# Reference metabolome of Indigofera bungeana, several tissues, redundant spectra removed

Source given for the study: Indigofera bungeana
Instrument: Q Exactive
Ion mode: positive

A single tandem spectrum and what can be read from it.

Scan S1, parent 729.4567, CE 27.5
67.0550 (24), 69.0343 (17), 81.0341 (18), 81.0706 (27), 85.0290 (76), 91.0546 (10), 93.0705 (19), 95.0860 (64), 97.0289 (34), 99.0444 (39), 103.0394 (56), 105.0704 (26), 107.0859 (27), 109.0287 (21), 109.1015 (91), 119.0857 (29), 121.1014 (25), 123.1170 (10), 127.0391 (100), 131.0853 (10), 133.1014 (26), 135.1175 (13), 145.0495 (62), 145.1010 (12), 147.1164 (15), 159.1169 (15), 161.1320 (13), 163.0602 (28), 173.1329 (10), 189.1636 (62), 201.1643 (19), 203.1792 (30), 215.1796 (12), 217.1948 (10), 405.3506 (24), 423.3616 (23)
Losses from the precursor: C12H20O10 to 405.3506. Low-mass fragments fit 173.1329 C13H17+, 163.0602 C6H11O5+, 159.1169 C12H15+, 147.1164 C11H15+, 145.1010 C11H13+, 145.0495 C6H9O4+, 133.1014 C10H13+, 131.0853 C10H11+, 127.0391 C6H7O3+, 123.1170 C9H15+, 121.1014 C9H13+, 119.0857 C9H11+, 109.1015 C8H13+, 109.0287 C6H5O2+, 107.0859 C8H11+, 105.0704 C8H9+, 103.0394 C4H7O3+, 99.0444 C5H7O2+, 97.0289 C5H5O2+, 95.0860 C7H11+, 91.0546 C7H7+.
